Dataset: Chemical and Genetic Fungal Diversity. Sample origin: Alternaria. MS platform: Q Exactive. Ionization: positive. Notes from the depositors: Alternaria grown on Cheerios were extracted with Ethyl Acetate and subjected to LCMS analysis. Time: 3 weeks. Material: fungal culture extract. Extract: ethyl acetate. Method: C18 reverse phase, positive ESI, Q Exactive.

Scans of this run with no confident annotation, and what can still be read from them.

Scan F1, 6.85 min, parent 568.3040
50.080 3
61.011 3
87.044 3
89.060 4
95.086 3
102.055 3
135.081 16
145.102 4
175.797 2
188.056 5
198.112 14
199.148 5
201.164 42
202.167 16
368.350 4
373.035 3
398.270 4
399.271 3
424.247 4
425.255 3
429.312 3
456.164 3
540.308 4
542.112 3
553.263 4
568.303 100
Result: C34H43NNaO5+; most likely C34H43NO5 as [M+Na]+. No structure assigned. This ion alone may not settle the call.
Assigned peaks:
87.044 C4H7O2+
95.086 C7H11+
102.055 C4H8NO2+
135.081 C9H11O+
145.102 C11H13+
188.056 C7H10NO5+
198.112 C10H16NO3+
199.148 C15H19+
201.164 C15H21+
398.270 C25H36NO3+
540.308 C33H43NNaO4+
568.303 C34H43NNaO5+ (precursor)

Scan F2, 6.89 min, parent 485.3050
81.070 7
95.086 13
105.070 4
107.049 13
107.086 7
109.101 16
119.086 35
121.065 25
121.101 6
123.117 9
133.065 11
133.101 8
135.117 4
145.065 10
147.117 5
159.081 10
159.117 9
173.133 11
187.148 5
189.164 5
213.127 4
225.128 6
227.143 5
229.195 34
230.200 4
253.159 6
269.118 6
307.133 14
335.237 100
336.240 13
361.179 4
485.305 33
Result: Ranked ion formulas (unconfirmed): C33H41O3+ (95% of fragment height); C25H45N2O5S+ (97% of fragment height). Assuming C33H41O3+: peaks explained: 361.179 C24H25O3+, 335.237 C24H31O+, 307.133 C20H19O3+, 269.118 C17H17O3+, 253.159 C18H21O+, 229.195 C17H25+, 227.143 C16H19O+, 225.128 C16H17O+, 213.127 C15H17O+, 189.164 C14H21+, 187.148 C14H19+, 173.133 C13H17+, 159.117 C12H15+, 159.081 C11H11O+, 147.117 C11H15+, 145.065 C10H9O+, 135.117 C10H15+, 133.101 C10H13+, 133.065 C9H9O+, 123.117 C9H15+, 121.101 C9H13+, 121.065 C8H9O+, 119.086 C9H11+, 109.101 C8H13+, 107.086 C8H11+, 107.049 C7H7O+, 105.070 C8H9+, 95.086 C7H11+, 81.070 C6H9+.

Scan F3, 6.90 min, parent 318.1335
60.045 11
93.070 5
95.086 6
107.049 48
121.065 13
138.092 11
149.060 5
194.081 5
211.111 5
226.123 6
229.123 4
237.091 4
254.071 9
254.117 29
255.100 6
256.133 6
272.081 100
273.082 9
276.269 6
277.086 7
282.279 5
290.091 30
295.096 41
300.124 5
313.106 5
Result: Best ion formula, uncertain: C17H20NO5+. Some main peaks are unassigned, so the spectrum may be mixed.

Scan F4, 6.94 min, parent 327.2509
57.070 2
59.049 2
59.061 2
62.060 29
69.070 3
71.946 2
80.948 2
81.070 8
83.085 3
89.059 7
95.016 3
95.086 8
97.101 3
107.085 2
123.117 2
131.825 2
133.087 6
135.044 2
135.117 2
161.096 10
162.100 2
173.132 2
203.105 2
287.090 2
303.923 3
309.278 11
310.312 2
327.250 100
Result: By mass alone: 133.087 C6H13O3+, 123.117 C9H15+, 107.085 C8H11+, 97.101 C7H13+, 95.086 C7H11+, 89.059 C4H9O2+, 83.085 C6H11+, 81.070 C6H9+, 69.070 C5H9+, 62.060 C2H8NO+, 59.061 C2H7N2+, 59.049 C3H7O+, 57.070 C4H9+.

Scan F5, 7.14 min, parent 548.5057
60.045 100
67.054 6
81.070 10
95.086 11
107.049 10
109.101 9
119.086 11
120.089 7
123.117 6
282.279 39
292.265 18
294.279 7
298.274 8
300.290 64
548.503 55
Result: C35H66NO3+; most likely C35H67NO4 as [M+H-H2O]+. No structure assigned.
Assigned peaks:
60.045 C2H6NO+
67.054 C5H7+
81.070 C6H9+
95.086 C7H11+
107.049 C7H7O+
109.101 C8H13+
119.086 C9H11+
123.117 C9H15+
282.279 C18H36NO+
294.279 C19H36NO+
298.274 C18H36NO2+
300.290 C18H38NO2+
548.503 C35H66NO3+ (precursor)

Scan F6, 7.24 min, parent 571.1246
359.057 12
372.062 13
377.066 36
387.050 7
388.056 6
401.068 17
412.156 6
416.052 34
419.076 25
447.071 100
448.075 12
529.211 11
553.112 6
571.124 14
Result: Ranked ion formulas (unconfirmed): C29H25ClN2NaO7+ (93% of fragment height).

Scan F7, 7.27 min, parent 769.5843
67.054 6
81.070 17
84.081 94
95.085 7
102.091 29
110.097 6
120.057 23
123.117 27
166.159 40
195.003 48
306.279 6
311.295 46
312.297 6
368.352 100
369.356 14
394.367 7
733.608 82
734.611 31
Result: Losses from the precursor: HCl to 733.608. By mass alone: 166.159 C11H20N+, 123.117 C9H15+, 110.097 C7H12N+, 102.091 C5H12NO+, 95.085 C7H11+, 84.081 C5H10N+, 81.070 C6H9+, 67.054 C5H7+.

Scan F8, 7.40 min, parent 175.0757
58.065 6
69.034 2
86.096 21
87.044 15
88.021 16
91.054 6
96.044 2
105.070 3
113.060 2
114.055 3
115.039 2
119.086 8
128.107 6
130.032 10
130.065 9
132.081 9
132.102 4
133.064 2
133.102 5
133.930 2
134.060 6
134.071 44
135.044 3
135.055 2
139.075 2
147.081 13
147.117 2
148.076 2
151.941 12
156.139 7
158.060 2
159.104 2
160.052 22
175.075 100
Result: Losses from the precursor: CO to 147.081. By mass alone: 134.071 C7H8N3+, 130.065 C9H8N+, 128.107 C7H14NO+, 119.086 C9H11+, 105.070 C8H9+, 91.054 C7H7+, 86.096 C5H12N+, 58.065 C3H8N+.

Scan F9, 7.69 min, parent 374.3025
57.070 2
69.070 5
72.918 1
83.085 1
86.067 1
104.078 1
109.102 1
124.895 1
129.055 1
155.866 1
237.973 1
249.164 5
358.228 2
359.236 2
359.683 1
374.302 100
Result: Composition C22H41NNaO2+; not identified further. This ion alone may not settle the call.

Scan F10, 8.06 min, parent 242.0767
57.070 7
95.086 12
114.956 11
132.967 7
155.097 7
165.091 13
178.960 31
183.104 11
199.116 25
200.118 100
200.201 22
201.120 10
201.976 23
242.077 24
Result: By mass alone: 57.070 C4H9+.

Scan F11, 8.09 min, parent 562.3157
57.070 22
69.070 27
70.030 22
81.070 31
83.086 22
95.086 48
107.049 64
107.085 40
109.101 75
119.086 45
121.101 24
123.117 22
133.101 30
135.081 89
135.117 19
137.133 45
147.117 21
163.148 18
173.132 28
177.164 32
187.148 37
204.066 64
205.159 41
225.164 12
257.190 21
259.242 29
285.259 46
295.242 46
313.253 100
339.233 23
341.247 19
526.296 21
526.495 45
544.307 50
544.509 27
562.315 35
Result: Best ion formula, uncertain: C34H44NO6+. This ion alone may not settle the call.
Assigned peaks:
57.070 C4H9+
69.070 C5H9+
70.030 C3H4NO+
81.070 C6H9+
83.086 C6H11+
95.086 C7H11+
107.049 C7H7O+
107.085 C8H11+
109.101 C8H13+
119.086 C9H11+
121.101 C9H13+
123.117 C9H15+
133.101 C10H13+
135.081 C9H11O+
135.117 C10H15+
137.133 C10H17+
147.117 C11H15+
163.148 C12H19+
173.132 C13H17+
177.164 C13H21+
187.148 C14H19+
204.066 C11H10NO3+
205.159 C14H21O+
225.164 C17H21+
257.190 C18H25O+
259.242 C19H31+
295.242 C22H31+
313.253 C22H33O+
339.233 C23H31O2+
341.247 C23H33O2+
526.296 C34H40NO4+
544.307 C34H42NO5+
562.315 C34H44NO6+ (precursor)

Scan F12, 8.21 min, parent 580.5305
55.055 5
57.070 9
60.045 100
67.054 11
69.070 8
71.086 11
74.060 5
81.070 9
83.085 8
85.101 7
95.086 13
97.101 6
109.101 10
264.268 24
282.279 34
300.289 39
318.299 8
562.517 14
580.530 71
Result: A weak lead: Cer 36:2;O3, C36H69NO4, [M+H]+.
Assigned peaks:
55.055 C4H7+
57.070 C4H9+
60.045 C2H6NO+
67.054 C5H7+
69.070 C5H9+
71.086 C5H11+
74.060 C3H8NO+
81.070 C6H9+
83.085 C6H11+
85.101 C6H13+
95.086 C7H11+
97.101 C7H13+
109.101 C8H13+
264.268 C18H34N+
282.279 C18H36NO+
300.289 C18H38NO2+
318.299 C18H40NO3+
580.530 C36H70NO4+ (precursor)

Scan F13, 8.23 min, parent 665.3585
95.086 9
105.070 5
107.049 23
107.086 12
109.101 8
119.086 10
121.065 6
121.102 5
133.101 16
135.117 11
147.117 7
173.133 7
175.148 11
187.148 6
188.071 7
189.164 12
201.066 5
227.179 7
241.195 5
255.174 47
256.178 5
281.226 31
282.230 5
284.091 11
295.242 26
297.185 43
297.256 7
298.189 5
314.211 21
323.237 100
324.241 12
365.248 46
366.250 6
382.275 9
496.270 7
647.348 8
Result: Ranked ion formulas (unconfirmed): C41H49N2O6+ (100% of fragment height). The first would be C41H48N2O6 as [M+H]+. Assuming C41H49N2O6+: main product ions: 647.348 C41H47N2O5+, 496.270 C29H38NO6+, 382.275 C25H36NO2+, 365.248 C25H33O2+, 323.237 C23H31O+, 314.211 C20H28NO2+, 297.185 C20H25O2+, 295.242 C22H31+, 284.091 C16H14NO4+, 281.226 C21H29+, 255.174 C18H23O+, 241.195 C18H25+, 227.179 C17H23+, 201.066 C11H9N2O2+, 189.164 C14H21+, 188.071 C11H10NO2+, 187.148 C14H19+, 175.148 C13H19+, 173.133 C13H17+, 147.117 C11H15+, 135.117 C10H15+, 133.101 C10H13+, 121.102 C9H13+, 121.065 C8H9O+, 119.086 C9H11+, 109.101 C8H13+, 107.086 C8H11+, 107.049 C7H7O+, 105.070 C8H9+, 95.086 C7H11+.

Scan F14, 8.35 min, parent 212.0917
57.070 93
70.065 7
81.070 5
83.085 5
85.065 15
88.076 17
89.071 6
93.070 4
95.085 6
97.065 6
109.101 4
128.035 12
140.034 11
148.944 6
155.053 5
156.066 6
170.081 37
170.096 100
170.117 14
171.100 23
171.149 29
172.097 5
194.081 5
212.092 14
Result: Composition C10H14NO4+; not identified further.
Assigned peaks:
57.070 C4H9+
70.065 C4H8N+
81.070 C6H9+
83.085 C6H11+
85.065 C5H9O+
88.076 C4H10NO+
93.070 C7H9+
95.085 C7H11+
97.065 C6H9O+
109.101 C8H13+
128.035 C5H6NO3+
140.034 C6H6NO3+
156.066 C7H10NO3+
170.081 C8H12NO3+
194.081 C10H12NO3+
212.092 C10H14NO4+ (precursor)

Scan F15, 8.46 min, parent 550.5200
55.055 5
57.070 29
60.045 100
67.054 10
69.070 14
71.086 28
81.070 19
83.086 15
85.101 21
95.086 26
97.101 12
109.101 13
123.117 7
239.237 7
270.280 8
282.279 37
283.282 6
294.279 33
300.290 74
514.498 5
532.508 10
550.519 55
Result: C35H68NO3+; most likely C35H69NO4 as [M+H-H2O]+. No structure assigned.
Assigned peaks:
55.055 C4H7+
57.070 C4H9+
60.045 C2H6NO+
67.054 C5H7+
69.070 C5H9+
71.086 C5H11+
81.070 C6H9+
83.086 C6H11+
85.101 C6H13+
95.086 C7H11+
97.101 C7H13+
109.101 C8H13+
123.117 C9H15+
239.237 C16H31O+
270.280 C17H36NO+
282.279 C18H36NO+
294.279 C19H36NO+
300.290 C18H38NO2+
514.498 C35H64NO+
532.508 C35H66NO2+
550.519 C35H68NO3+ (precursor)

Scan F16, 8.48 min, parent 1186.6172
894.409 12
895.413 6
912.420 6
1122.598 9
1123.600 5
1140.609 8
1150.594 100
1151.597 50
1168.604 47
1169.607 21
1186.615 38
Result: Losses from the precursor: H2O to 1168.604, 2 H2O to 1150.594.
